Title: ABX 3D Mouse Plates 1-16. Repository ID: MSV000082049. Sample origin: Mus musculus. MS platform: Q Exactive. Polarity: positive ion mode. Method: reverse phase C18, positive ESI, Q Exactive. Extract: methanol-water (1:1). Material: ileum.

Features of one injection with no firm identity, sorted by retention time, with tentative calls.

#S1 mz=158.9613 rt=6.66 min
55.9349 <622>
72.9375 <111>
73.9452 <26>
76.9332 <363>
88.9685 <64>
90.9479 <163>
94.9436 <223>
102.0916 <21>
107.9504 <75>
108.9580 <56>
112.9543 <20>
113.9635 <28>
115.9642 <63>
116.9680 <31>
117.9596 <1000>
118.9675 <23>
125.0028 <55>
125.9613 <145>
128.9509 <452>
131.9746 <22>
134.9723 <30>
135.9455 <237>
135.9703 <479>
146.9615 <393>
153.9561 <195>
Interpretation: Reads as inorganic or metal-containing ion.

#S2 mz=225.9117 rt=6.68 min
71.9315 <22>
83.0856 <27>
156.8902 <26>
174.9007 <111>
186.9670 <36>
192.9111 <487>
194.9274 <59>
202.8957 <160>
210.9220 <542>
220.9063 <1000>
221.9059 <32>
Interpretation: Reads as inorganic or metal-containing ion.

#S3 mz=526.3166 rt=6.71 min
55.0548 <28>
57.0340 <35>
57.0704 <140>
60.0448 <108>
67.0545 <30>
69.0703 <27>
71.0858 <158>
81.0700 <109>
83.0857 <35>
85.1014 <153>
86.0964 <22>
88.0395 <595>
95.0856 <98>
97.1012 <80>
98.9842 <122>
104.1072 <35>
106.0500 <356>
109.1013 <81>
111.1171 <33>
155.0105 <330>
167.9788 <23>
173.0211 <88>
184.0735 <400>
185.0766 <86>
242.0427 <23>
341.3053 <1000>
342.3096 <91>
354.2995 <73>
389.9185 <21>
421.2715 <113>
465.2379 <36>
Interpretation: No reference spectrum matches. No formula scored well. Small ions: 109.1013 C8H13+, 106.0500 C3H8NO3+, 97.1012 C7H13+, 95.0856 C7H11+, 88.0395 C3H6NO2+, 85.1014 C6H13+, 81.0700 C6H9+, 71.0858 C5H11+, 60.0448 C2H6NO+, 57.0704 C4H9+.

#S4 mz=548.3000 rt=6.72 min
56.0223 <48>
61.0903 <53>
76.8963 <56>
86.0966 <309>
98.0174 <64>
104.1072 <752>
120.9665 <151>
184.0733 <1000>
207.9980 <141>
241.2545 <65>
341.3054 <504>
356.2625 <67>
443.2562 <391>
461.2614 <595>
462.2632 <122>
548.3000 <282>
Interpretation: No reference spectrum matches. Ranked ion formulas (unconfirmed): C26H47NO9P+ (78% of fragment height). Small ions: 104.1072 C5H14NO+, 86.0966 C5H12N+.

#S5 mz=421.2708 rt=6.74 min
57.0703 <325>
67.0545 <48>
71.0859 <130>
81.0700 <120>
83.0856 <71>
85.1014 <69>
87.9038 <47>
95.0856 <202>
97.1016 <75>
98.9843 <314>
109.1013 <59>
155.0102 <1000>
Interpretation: Ion formula probably C21H42O6P+.
Chance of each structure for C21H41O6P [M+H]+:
41% CPA(18:0/0:0), CCCCCCCCCCCCCCCCCC(=O)OCC1COP(=O)(O)O1
59% other
Peaks:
57.0703 C4H9+
67.0545 C5H7+
71.0859 C5H11+
81.0700 C6H9+
83.0856 C6H11+
85.1014 C6H13+
95.0856 C7H11+
97.1016 C7H13+
98.9843 H4O4P+
109.1013 C8H13+
155.0102 C3H8O5P+

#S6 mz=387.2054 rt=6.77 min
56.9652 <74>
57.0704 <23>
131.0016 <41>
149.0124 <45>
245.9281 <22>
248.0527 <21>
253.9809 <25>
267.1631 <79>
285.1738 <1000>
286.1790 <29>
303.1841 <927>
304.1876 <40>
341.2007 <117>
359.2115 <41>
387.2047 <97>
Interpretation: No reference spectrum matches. Ranked ion formulas (unconfirmed): C16H37O6P2+ (79% of fragment height); C17H31N4O4S+ (70% of fragment height). Mass differences fit CH2O2 to 341.2007.

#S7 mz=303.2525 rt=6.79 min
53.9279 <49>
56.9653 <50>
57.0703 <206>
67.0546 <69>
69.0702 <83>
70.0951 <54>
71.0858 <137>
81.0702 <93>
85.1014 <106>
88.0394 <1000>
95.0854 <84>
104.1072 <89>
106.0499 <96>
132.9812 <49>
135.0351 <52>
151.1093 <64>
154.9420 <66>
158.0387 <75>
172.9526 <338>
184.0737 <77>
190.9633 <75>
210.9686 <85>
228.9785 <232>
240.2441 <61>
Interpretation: Ion formula C17H35O4+; adduct and structure open. A better scan would help confirm this. Much of the strong signal is not assigned to this ion.

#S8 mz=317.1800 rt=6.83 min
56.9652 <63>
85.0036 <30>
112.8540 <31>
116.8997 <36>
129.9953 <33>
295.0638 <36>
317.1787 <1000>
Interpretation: Ion formula probably C17H25N4S+. A better scan would help confirm this.

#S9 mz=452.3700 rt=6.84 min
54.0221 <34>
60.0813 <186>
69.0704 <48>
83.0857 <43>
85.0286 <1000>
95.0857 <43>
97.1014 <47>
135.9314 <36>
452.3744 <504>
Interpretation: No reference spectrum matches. No formula scored well. Small ions: 85.0286 C4H5O2+, 60.0813 C3H10N+.

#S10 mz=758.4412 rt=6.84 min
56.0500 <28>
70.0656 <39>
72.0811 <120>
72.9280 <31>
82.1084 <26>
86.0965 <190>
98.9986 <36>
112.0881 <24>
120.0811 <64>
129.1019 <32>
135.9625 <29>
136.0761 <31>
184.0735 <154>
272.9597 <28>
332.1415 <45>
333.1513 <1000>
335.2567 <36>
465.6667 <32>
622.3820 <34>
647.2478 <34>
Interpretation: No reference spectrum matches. No formula scored well. Small ions: 120.0811 C8H10N+, 86.0965 C5H12N+, 72.0811 C4H10N+.

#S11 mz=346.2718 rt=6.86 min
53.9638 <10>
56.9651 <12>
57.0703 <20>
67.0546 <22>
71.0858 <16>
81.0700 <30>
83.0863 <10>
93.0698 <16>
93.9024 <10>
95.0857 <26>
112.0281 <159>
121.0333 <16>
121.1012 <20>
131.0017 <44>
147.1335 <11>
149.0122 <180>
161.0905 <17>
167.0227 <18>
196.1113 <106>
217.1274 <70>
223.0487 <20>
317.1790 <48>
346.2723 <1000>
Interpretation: Ion formula C20H37NNaO2+; adduct and structure open. Another ion of the same compound would help confirm this.

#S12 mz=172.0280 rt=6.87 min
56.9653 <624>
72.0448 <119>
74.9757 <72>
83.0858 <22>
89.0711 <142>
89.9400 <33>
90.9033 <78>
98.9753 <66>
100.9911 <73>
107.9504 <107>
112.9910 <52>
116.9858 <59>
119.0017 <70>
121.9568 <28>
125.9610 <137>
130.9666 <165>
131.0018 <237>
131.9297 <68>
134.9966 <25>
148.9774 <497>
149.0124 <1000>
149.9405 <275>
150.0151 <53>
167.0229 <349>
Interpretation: Reads as calcium adduct ion (CaC6H9N2Na+).

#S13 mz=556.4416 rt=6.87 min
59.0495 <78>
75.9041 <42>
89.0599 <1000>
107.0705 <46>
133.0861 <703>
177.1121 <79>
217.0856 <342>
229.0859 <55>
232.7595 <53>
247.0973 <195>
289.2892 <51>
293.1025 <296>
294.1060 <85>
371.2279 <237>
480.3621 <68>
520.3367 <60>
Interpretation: Tentatively Octaethylene glycol monododecyl ether, CCCCCCCCCCCCOCCOCCOCCOCCOCCOCCOCCOCCO or a related isomer (C28H58O9, [M+NH4]+).
Chance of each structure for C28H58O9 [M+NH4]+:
52% Octaethylene glycol monododecyl ether, CCCCCCCCCCCCOCCOCCOCCOCCOCCOCCOCCOCCO
48% other
Peaks:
59.0495 C3H7O+
89.0599 C4H9O2+
107.0705 C4H11O3+
133.0861 C6H13O3+
177.1121 C8H17O4+
289.2892 C21H37+
371.2279 C16H35O9+ (C12H27N lost)

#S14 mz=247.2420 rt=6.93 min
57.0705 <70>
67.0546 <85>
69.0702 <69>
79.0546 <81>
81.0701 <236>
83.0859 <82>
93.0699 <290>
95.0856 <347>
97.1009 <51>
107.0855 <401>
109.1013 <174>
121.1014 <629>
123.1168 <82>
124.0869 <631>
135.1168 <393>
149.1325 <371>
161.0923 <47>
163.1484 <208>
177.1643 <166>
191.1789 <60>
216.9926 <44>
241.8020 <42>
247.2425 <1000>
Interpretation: Ion formula C18H31+; adduct and structure open. Possibly formed in the source.
Peaks:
57.0705 C4H9+ (C14H22 lost)
67.0546 C5H7+ (C13H24 lost)
69.0702 C5H9+ (C13H22 lost)
79.0546 C6H7+ (C12H24 lost)
81.0701 C6H9+ (C12H22 lost)
83.0859 C6H11+ (C12H20 lost)
93.0699 C7H9+ (C11H22 lost)
95.0856 C7H11+ (C11H20 lost)
97.1009 C7H13+ (C11H18 lost)
107.0855 C8H11+ (C10H20 lost)
109.1013 C8H13+ (C10H18 lost)
121.1014 C9H13+ (C9H18 lost)
123.1168 C9H15+ (C9H16 lost)
135.1168 C10H15+ (C8H16 lost)
149.1325 C11H17+ (C7H14 lost)
163.1484 C12H19+ (C6H12 lost)
177.1643 C13H21+ (C5H10 lost)
191.1789 C14H23+ (C4H8 lost)
247.2425 precursor

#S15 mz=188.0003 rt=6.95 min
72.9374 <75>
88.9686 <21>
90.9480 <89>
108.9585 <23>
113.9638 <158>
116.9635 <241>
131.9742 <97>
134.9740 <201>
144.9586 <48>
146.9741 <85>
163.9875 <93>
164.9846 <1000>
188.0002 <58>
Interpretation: Reads as inorganic or metal-containing ion.

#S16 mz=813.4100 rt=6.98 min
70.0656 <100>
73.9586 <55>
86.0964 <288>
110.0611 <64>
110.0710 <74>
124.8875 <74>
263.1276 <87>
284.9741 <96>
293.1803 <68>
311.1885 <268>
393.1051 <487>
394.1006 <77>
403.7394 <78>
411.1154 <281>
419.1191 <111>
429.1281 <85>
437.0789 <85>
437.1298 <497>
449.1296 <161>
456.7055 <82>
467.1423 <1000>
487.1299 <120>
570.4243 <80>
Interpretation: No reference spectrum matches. No formula scored well. Small ions: 110.0710 C5H8N3+, 86.0964 C5H12N+, 70.0656 C4H8N+.
